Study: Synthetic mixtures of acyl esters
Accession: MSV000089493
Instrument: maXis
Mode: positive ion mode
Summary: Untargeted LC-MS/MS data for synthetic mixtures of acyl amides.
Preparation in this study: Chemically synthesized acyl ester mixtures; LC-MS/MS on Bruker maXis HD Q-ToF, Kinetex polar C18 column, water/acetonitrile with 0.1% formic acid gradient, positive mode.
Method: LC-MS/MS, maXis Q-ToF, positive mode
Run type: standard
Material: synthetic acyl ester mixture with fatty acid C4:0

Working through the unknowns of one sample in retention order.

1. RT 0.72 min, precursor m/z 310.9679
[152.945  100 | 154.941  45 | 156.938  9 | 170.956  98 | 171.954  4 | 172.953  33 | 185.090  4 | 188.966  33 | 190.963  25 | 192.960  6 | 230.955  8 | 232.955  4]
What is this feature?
Reads as inorganic or metal-containing ion. Estimated probability 0.80.

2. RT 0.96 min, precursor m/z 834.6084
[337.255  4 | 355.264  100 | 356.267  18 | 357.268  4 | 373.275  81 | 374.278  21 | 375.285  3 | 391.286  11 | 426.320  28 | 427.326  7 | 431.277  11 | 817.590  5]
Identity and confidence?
Ion formula C48H84NO10+; adduct and structure open.

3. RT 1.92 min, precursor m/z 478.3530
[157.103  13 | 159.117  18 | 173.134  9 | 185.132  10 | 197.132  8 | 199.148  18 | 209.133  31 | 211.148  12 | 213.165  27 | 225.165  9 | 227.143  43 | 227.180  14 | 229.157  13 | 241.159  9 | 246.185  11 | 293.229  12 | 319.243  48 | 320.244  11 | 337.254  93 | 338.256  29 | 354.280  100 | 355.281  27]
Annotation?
Likely formula C28H47NO5 ([M+H]+, ion C28H48NO5+).

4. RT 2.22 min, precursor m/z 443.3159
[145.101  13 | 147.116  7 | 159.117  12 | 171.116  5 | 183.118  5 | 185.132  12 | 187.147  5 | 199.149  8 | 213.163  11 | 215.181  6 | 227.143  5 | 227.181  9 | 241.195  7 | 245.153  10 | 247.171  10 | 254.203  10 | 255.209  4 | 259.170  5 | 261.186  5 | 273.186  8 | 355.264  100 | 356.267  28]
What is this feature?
Ion formula C28H43O4+; adduct and structure open.

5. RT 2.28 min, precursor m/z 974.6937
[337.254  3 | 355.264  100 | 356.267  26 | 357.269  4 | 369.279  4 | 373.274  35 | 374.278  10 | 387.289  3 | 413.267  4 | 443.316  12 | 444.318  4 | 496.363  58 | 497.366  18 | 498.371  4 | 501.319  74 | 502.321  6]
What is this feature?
Likely formula C28H46O6 ([2M+NH4]+, ion C56H96NO12+). This ion alone may not settle the call. Estimated probability 0.81.
Peaks: 355.264 = C24H35O2+; 369.279 = C25H37O2+; 373.274 = C24H37O3+; 443.316 = C28H43O4+; 496.363 = C28H50NO6+; 501.319 = C30H45O6+

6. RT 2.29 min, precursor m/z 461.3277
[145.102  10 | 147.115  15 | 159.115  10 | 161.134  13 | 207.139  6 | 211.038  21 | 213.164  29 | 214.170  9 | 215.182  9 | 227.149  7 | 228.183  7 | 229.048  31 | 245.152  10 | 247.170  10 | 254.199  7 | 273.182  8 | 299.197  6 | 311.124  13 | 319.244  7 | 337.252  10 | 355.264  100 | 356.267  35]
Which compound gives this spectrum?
Likely CC(CCC(=O)OCC=CCO)C1CCC2C3C(O)CC4CC(O)CCC4(C)C3CC(O)C12C or a close isomer (C28H46O6, [M+H-H2O]+). Class: Steroids and steroid derivatives. Estimated probability 0.75.
Ranked candidates for C28H46O6 [M+H-H2O]+: CC(CCC(=O)OCC=CCO)C1CCC2C3C(O)CC4CC(O)CCC4(C)C3CC(O)C12C (0.18); not listed (0.82)
Peaks: 145.102 = C11H13+; 213.164 = C16H21+; 245.152 = C16H21O2+; 247.170 = C16H23O2+; 355.264 = C24H35O2+ (loss of C4H10O3)

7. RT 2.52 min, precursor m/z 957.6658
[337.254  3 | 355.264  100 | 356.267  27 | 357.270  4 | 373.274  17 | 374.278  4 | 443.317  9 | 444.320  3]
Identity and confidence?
Likely formula C28H46O6 ([2M+H]+, ion C56H93O12+). This ion alone may not settle the call. Estimated probability 0.76.
Peaks: 355.264 = C24H35O2+; 373.274 = C24H37O3+; 443.317 = C28H43O4+

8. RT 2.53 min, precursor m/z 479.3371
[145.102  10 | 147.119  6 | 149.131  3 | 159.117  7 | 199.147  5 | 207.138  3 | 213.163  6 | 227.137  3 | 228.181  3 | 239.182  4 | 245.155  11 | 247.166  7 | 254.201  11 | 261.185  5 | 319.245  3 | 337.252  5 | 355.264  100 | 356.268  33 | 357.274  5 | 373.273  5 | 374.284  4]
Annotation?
Likely formula C28H46O6 ([M+H]+, ion C28H47O6+). Much of the strong signal is not assigned to this ion.

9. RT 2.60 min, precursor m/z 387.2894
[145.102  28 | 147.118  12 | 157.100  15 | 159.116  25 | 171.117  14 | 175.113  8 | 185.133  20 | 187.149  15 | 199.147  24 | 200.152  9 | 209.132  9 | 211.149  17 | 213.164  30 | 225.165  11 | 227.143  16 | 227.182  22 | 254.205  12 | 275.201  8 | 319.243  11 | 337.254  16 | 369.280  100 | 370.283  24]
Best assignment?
Ion formula C25H39O3+; adduct and structure open.

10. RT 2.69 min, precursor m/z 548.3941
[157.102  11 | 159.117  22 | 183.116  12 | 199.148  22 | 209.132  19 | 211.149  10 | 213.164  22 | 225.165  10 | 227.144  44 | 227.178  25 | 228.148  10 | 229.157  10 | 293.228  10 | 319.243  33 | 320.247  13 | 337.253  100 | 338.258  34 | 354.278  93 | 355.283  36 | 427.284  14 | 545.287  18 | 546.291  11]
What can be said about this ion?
Best ion formula, uncertain: C32H54NO6+. Estimated probability 0.66.
Peaks: 159.117 = C12H15+; 183.116 = C14H15+; 199.148 = C15H19+; 209.132 = C16H17+; 211.149 = C16H19+; 213.164 = C16H21+; 227.178 = C17H23+; 354.278 = C24H36NO+ (loss of C8H18O5)

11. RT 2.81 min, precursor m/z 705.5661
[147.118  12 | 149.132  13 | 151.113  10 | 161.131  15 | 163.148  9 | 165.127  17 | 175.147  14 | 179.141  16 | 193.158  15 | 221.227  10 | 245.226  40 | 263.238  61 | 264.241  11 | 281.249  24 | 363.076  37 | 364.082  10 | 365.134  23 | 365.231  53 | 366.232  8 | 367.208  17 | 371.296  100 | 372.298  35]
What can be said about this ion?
Small ions: 165.127 C11H17O+, 163.148 C12H19+, 149.132 C11H17+.

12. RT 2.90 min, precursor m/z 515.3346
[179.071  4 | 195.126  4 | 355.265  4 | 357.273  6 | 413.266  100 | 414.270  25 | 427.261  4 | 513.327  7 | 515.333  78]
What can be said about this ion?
Best ion formula, uncertain: C29H48NaO6+. This ion alone may not settle the call. Estimated probability 0.51.

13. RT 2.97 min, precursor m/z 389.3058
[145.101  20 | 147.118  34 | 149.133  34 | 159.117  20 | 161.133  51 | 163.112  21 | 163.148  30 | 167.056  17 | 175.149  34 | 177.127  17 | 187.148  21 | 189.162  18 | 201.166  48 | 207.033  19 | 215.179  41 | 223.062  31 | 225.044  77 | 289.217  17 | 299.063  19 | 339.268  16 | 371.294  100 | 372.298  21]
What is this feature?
Losses from the precursor: H2O to 371.294. Small ions: 163.148 C12H19+, 161.133 C12H17+, 159.117 C12H15+, 149.133 C11H17+, 145.101 C11H13+.

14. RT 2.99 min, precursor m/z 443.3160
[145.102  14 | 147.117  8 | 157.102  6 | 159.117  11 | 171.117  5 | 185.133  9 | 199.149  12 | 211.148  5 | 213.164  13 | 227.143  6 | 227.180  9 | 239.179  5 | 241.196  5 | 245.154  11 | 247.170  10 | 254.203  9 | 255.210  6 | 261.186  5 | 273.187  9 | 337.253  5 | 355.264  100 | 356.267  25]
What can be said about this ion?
Likely CC(CCC(=O)OCC=CCO)C1CCC2C3C(O)CC4CC(O)CCC4(C)C3CC(O)C12C or a close isomer (C28H46O6, [M+H-2H2O]+). Estimated probability 0.80.
Ranked candidates for C28H46O6 [M+H-2H2O]+: CC(CCC(=O)OCC=CCO)C1CCC2C3C(O)CC4CC(O)CCC4(C)C3CC(O)C12C (0.22); CCCC(=O)OC1CCC2(C)C(C1)CC(O)C1C2CC(O)C2(C)C(C(C)CCC(=O)O)CCC12 (in silico) (0.05); not listed (0.73)
Peaks: 145.102 = C11H13+; 147.117 = C11H15+; 157.102 = C12H13+; 159.117 = C12H15+; 171.117 = C13H15+; 185.133 = C14H17+; 211.148 = C16H19+; 213.164 = C16H21+; 227.143 = C16H19O+; 227.180 = C17H23+; 239.179 = C18H23+; 241.196 = C18H25+; 245.154 = C16H21O2+ (loss of C12H22O2); 247.170 = C16H23O2+ (loss of C12H20O2); 255.210 = C19H27+ (loss of C9H16O4); 337.253 = C24H33O+ (loss of C4H10O3); 355.264 = C24H35O2+ (loss of C4H8O2)

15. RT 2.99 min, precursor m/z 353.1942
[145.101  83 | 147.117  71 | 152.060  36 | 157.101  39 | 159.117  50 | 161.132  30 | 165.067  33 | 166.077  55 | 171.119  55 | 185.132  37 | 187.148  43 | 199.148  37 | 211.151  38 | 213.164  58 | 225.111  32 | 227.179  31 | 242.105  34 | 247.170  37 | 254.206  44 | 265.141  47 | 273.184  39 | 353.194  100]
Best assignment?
Small ions: 161.132 C12H17+, 159.117 C12H15+, 157.101 C12H13+, 145.101 C11H13+.

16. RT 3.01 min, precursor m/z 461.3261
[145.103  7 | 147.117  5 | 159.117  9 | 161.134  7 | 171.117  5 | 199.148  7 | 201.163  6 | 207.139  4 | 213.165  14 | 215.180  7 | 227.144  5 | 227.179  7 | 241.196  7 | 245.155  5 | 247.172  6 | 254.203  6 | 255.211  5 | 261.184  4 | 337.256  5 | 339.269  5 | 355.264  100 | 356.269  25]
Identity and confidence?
Likely CC(CCC(=O)OCC=CCO)C1CCC2C3C(O)CC4CC(O)CCC4(C)C3CC(O)C12C or a close isomer (C28H46O6, [M+H-H2O]+). Class: Steroids and steroid derivatives. Estimated probability 0.76.
Ranked candidates for C28H46O6 [M+H-H2O]+: CC(CCC(=O)OCC=CCO)C1CCC2C3C(O)CC4CC(O)CCC4(C)C3CC(O)C12C (0.22); not listed (0.78)
Peaks: 147.117 = C11H15+; 159.117 = C12H15+; 171.117 = C13H15+; 199.148 = C15H19+; 201.163 = C15H21+; 215.180 = C16H23+; 227.179 = C17H23+; 255.211 = C19H27+; 261.184 = C17H25O2+; 339.269 = C24H35O+ (loss of C4H10O4); 355.264 = C24H35O2+ (loss of C4H10O3)

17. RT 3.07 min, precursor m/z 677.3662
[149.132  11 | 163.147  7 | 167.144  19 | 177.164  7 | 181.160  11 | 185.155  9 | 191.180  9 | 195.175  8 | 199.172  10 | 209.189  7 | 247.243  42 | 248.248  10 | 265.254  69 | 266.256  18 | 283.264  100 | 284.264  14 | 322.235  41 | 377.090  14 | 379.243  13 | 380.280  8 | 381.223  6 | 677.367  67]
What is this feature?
Small ions: 163.147 C12H19+, 149.132 C11H17+.

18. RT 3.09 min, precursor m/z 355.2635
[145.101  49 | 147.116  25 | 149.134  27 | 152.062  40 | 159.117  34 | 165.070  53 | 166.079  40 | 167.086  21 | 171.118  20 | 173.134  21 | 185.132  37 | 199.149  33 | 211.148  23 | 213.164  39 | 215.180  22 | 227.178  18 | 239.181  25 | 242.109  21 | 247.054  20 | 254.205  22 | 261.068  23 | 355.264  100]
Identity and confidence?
Likely formula C24H38O4 ([M+H-2H2O]+, ion C24H35O2+). Estimated probability 0.77.
Peaks: 145.101 = C11H13+; 147.116 = C11H15+; 152.062 = C12H8+•; 159.117 = C12H15+ (loss of C12H20O2); 165.070 = C13H9+ (loss of C11H26O2); 167.086 = C13H11+ (loss of C11H24O2); 185.132 = C14H17+ (loss of C10H18O2); 199.149 = C15H19+ (loss of C9H16O2); 211.148 = C16H19+ (loss of C8H16O2); 213.164 = C16H21+ (loss of C8H14O2); 215.180 = C16H23+ (loss of C8H12O2); 227.178 = C17H23+ (loss of C7H12O2); 355.264 = C24H35O2+ (precursor)

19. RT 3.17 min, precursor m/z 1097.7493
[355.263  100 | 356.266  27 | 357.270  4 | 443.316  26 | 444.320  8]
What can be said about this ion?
Likely formula C32H52O7 ([2M+H]+, ion C64H105O14+). This ion alone may not settle the call. Estimated probability 0.89.
Peaks: 355.263 = C24H35O2+; 443.316 = C28H43O4+

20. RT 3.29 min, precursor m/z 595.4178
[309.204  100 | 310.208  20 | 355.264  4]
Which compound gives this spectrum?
Best ion formula, uncertain: C32H60NaO8+. Estimated probability 0.79.

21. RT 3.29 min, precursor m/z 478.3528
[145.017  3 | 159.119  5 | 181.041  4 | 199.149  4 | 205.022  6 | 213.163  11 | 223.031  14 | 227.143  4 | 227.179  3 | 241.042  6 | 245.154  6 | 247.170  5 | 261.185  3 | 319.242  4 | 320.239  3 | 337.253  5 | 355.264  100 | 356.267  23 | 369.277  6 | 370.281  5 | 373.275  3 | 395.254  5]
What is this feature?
Best ion formula, uncertain: C28H48NO5+. Much of the strong signal is not assigned to this ion.

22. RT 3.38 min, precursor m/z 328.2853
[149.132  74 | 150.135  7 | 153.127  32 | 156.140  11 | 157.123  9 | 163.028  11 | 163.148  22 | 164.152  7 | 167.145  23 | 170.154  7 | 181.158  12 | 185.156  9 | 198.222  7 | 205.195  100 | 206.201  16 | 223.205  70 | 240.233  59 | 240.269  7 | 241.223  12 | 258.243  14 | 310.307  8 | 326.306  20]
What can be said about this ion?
Ion formula C19H38NO3+; adduct and structure open. Estimated probability 0.96.
Peaks: 149.132 = C11H17+ (loss of C8H21NO3); 153.127 = C10H17O+ (loss of C9H21NO2); 163.148 = C12H19+ (loss of C7H19NO3); 170.154 = C10H20NO+ (loss of C9H18O2); 181.158 = C12H21O+ (loss of C7H17NO2); 198.222 = C13H28N+ (loss of C6H10O3); 223.205 = C15H27O+ (loss of C4H11NO2); 240.233 = C15H30NO+ (loss of C4H8O2); 240.269 = C16H34N+ (loss of C3H4O3); 258.243 = C15H32NO2+ (loss of C4H6O)
